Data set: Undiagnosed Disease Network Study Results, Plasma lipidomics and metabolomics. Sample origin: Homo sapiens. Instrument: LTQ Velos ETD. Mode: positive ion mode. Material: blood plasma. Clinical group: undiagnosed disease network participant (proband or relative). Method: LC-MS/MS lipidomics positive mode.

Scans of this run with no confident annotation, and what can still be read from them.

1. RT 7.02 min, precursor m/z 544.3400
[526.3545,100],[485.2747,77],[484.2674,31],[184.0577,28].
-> The ion is C28H51NO7P+. A better scan would help confirm this. Much of the strong signal is not assigned to this ion.

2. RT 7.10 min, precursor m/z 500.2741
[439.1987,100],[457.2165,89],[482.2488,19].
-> The ion is C23H44NNaO7P+. A better scan would help confirm this. Much of the strong signal is not assigned to this ion.

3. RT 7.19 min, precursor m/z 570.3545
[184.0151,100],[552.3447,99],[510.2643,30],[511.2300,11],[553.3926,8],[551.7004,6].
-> Probably LPC 22:5, C30H52NO7P, as [M+H]+. A better scan would help confirm this. Confidence 0.85.

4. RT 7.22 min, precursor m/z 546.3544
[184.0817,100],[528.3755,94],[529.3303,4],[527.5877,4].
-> Tentative composition C28H53NO7P+. A better scan would help confirm this.

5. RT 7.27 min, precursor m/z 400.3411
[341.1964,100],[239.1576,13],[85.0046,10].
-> The ion is C23H46NO4+. A better scan would help confirm this. Much of the strong signal is not assigned to this ion.

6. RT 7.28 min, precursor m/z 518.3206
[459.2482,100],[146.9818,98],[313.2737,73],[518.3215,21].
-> Main product ions: 459.2482 C21H41NaO7P+, 313.2737 C19H37O3+, 146.9818 C2H5NaO4P+. A weak lead: LPC 16:0, C24H50NO7P, [M+Na]+. Confidence 0.64.

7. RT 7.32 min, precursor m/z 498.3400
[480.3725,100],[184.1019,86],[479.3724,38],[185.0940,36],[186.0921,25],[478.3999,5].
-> Tentative composition C27H48NO7+. A better scan would help confirm this. Much of the strong signal is not assigned to this ion.

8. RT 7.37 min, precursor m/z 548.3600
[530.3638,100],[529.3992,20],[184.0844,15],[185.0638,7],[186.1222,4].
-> Tentative composition C28H53NO7P+. The selected precursor is its M+2 isotope peak.

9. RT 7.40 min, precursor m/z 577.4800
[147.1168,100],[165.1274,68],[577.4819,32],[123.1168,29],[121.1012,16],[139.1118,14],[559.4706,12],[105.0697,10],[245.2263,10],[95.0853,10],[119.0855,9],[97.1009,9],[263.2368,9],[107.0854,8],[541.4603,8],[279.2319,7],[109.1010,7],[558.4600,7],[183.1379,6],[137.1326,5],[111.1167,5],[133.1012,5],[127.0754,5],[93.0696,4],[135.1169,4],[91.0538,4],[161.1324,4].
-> Tentative composition C36H65O5+. A better scan would help confirm this. Confidence 0.74.

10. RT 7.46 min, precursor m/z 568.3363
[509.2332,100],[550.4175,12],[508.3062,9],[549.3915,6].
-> The ion is C28H52NNaO7P+. A better scan would help confirm this. Much of the strong signal is not assigned to this ion.

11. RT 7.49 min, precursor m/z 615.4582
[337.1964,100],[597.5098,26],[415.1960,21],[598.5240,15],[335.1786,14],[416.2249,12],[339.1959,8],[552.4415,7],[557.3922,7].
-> Tentative composition C36H64NaO6+. A better scan would help confirm this.

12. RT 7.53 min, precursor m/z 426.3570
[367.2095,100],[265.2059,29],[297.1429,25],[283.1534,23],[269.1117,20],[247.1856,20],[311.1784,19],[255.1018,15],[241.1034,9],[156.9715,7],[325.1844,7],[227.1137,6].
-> Tentative composition C25H48NO4+. A better scan would help confirm this. Much of the strong signal is not assigned to this ion.

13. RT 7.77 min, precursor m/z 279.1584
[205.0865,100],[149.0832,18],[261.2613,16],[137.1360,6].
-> Tentative composition C16H23O4+. Confidence 0.81.

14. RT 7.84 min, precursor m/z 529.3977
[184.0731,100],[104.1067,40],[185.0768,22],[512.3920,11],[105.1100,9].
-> Formula candidates: C25H58N2O7P+ (75% of fragment height). Small ions: 104.1067 C5H14NO+. Possible markers: 104.1067 (choline).

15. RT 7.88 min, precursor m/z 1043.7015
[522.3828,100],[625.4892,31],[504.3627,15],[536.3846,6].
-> Tentative composition C52H105N2O14P2+. A better scan would help confirm this. Much of the strong signal is not assigned to this ion.

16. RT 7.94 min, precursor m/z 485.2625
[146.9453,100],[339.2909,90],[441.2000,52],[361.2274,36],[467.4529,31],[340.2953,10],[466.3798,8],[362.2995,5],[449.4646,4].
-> C23H43NaO7P+; most likely C23H43O7P as [M+Na]+. No structure assigned. Likely class: Glycerophospholipids. A better scan would help confirm this. Confidence 0.89.
Candidates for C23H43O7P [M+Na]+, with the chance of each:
  14% CCCCCCCCC=CCCCCCCCC(=O)OCC(O)COP1(=O)OCCO1 (in silico)
  3% C=COP(=O)(O)OCC(O)COC(=O)CCCCCCCC=CCCCCCCCC (in silico)
  83% something else

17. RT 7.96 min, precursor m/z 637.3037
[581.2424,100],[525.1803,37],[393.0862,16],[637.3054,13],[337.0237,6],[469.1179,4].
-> Tentative composition C33H51O8P2+. This ion alone may not settle the call. Confidence 0.71.

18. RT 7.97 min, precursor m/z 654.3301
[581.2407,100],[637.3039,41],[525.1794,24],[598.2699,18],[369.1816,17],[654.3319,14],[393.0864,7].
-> Tentative composition C33H54NO8P2+. Confidence 0.58.
Candidates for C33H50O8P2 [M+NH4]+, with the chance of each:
  33% CC(C)(C)c1ccc(OP2(=O)OCC3(CO2)COP(=O)(Oc2ccc(C(C)(C)C)cc2C(C)(C)C)OC3)c(C(C)(C)C)c1
  67% something else

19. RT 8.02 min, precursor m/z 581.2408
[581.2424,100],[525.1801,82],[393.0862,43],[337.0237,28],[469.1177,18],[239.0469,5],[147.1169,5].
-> Formula candidates: C23H42NaO15+ (100% of fragment height); C29H43O8P2+ (100% of fragment height). Mass differences fit C4H8 to 525.1801. Small ions: 147.1169 C11H15+.
